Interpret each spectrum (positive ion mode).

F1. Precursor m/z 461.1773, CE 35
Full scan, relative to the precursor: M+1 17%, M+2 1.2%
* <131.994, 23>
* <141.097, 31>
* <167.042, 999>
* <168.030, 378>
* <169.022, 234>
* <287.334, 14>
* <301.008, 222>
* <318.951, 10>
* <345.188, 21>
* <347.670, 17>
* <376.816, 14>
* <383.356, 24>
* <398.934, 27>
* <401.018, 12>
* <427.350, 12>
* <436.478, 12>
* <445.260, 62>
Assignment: Unknown. Retention 28.9 min.

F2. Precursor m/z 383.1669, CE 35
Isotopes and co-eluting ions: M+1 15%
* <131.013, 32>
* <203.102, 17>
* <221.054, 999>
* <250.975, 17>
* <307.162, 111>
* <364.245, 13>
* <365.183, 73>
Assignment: Unassigned. Retention 28.6 min.

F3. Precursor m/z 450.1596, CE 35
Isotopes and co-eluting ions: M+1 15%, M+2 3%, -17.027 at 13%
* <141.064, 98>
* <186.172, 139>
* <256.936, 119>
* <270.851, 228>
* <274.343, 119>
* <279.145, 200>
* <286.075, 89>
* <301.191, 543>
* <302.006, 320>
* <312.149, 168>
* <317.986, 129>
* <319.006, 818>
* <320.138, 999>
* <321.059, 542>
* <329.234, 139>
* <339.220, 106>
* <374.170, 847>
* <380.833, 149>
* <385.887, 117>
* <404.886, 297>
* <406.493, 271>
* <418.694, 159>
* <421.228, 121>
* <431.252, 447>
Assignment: Unknown. Retention 30.1 min.

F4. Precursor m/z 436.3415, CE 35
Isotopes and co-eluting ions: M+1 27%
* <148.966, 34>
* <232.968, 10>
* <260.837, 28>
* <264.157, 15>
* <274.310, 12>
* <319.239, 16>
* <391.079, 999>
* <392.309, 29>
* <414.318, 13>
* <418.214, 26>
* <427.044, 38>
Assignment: Tentative composition C26H46NO4+. Some main peaks are unassigned, so the spectrum may be mixed. Retention 29.4 min.

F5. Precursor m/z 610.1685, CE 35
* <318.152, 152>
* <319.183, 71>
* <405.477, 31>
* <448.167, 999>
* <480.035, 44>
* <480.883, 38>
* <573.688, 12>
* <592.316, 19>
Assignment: Ranked ion formulas (unconfirmed): C27H33NO13P+ 0.09. Retention 27.0 min.

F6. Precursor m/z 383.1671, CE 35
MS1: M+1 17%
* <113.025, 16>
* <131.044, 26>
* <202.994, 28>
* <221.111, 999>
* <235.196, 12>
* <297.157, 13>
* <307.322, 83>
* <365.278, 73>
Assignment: Unassigned. Retention 28.6 min.

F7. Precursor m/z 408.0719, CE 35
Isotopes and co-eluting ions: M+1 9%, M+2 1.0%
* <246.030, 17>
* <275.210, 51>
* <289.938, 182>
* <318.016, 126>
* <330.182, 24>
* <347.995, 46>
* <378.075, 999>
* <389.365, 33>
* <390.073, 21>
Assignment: Ranked ion formulas (unconfirmed): C13H20N3O8P2+ 0.22. Retention 28.3 min.

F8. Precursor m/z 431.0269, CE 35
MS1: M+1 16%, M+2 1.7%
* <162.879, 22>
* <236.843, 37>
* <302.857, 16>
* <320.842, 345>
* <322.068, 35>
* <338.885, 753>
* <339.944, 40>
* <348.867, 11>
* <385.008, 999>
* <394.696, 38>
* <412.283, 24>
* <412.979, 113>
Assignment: Likely inorganic or metal-containing ion. Retention 30.5 min.

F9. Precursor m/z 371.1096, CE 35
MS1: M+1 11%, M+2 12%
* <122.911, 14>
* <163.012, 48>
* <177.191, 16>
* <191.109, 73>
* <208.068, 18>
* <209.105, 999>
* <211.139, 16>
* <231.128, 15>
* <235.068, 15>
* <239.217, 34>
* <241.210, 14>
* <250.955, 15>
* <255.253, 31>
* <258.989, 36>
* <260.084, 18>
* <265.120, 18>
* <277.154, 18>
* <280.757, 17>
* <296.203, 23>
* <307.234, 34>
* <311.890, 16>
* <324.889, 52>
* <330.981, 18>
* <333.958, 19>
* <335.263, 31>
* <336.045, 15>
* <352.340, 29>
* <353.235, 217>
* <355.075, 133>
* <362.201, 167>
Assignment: Unassigned. Retention 26.7 min.

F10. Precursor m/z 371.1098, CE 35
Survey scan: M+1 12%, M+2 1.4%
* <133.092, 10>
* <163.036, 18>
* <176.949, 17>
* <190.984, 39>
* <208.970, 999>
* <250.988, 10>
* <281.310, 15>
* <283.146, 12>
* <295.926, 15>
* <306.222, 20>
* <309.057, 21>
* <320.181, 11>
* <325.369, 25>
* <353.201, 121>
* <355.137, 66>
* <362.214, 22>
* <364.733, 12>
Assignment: No confident match or formula. Retention 26.8 min.

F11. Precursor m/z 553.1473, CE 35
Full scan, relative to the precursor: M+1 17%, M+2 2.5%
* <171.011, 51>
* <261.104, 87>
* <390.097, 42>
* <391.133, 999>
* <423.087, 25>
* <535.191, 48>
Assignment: Ranked ion formulas (unconfirmed): C24H29N2O11S+ 0.15. Retention 27.1 min.

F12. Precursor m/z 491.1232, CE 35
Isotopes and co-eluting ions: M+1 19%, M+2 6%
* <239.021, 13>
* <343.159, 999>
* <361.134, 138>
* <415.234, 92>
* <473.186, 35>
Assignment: Ranked ion formulas (unconfirmed): C16H27O17+ 0.48. Retention 26.7 min.

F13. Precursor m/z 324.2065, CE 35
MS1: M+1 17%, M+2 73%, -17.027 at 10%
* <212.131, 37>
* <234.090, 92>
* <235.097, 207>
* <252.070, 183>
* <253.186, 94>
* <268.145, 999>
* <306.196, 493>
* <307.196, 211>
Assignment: Neutral losses: H2O to 306.196, C4H8 to 268.145. Ranked ion formulas (unconfirmed): C20H26N3O+ 0.93. Top candidate: [M+H]+ of C20H25N3O. Assuming C20H26N3O+: peaks explained: 306.196 C20H24N3+, 268.145 C16H18N3O+. Retention 28.4 min.

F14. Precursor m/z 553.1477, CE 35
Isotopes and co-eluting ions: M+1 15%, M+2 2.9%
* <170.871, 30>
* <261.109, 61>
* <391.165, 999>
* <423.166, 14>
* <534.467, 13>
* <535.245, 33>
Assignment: Ranked ion formulas (unconfirmed): C24H29N2O11S+ 0.33. Retention 26.3 min.

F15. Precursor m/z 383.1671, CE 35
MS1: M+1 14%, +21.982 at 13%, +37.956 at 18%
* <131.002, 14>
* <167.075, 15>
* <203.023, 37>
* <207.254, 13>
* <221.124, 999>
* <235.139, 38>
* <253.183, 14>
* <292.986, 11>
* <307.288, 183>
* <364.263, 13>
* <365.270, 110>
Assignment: No annotation. Retention 29.0 min.

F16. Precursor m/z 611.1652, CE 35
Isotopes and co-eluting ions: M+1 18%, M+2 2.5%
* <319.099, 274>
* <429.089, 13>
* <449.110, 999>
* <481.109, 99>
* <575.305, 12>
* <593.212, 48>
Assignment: Ranked ion formulas (unconfirmed): C33H27N2O10+ 0.19. Retention 26.4 min.

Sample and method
Listed for the study as a whole: Petroselinum crispum, blank sample
Mass spectrometer: LTQ-FT (Thermo Fisher Scientific)
Sample: organism: Petroselinum crispum; treatment: cultivation shelf grown, 15N labeled; tissue: root; cultivar: Paramount
Title: LC-MS analysis of parsley
